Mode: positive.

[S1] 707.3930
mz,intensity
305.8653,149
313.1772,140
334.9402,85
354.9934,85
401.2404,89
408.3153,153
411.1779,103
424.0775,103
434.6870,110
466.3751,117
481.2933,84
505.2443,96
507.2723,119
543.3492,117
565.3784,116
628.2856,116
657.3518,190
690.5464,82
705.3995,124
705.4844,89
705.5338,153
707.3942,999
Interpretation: Tentative composition C36H60NaO12+. This scan alone may not settle the call. RT 472 s.

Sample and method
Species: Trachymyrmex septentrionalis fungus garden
Instrument: maXis
Method: C18 reversed phase, ESI, maXis Q-TOF
Material: fungus garden
Extract: dichloromethane/methanol
Data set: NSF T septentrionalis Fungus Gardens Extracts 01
